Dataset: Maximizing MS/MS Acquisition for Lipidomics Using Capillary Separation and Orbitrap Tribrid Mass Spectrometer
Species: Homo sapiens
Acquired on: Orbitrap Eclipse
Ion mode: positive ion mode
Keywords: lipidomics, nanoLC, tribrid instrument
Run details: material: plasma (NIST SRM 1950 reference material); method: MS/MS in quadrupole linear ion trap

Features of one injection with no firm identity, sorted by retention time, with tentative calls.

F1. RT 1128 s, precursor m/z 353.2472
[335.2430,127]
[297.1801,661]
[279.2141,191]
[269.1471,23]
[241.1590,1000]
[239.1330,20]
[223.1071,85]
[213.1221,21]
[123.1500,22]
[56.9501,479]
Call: The ion is C24H33O2+. A better scan would help confirm this. Much of the strong signal is not assigned to this ion.

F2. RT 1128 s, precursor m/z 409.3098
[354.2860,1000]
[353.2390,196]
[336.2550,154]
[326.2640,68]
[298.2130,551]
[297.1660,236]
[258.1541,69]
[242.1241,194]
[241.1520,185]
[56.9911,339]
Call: The ion is C28H41O2+. A better scan would help confirm this. Much of the strong signal is not assigned to this ion.

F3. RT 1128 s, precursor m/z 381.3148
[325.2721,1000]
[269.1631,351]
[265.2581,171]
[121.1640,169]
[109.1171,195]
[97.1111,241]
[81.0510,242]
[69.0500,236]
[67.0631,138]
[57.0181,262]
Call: Ion formula probably C27H41O+. A better scan would help confirm this. Much of the strong signal is not assigned to this ion.

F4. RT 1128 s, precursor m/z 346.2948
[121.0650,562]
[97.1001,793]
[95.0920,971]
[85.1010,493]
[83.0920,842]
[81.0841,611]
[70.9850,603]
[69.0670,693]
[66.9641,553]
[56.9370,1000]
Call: Unknown.

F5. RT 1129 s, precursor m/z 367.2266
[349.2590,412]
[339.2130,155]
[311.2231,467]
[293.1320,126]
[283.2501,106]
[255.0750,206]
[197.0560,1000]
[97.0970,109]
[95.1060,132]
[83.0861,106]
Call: Ion formula probably C24H31O3+. Much of the strong signal is not assigned to this ion.

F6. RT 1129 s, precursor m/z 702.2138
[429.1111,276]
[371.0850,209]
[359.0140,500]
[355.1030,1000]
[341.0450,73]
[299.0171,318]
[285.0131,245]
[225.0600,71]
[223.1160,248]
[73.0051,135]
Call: Reads as siloxane background ion. A better scan would help confirm this. Estimated probability 0.93.

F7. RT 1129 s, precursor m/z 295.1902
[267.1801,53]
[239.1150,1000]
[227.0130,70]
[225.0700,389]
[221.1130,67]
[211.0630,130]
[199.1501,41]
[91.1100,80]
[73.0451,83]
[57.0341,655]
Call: Ion formula probably C17H27O4+.

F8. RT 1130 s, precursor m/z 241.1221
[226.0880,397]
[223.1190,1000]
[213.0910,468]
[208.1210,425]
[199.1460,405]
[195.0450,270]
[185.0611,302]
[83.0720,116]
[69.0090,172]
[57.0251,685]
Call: Ion formula probably C16H17O2+. Possibly formed in the source. Much of the strong signal is not assigned to this ion.
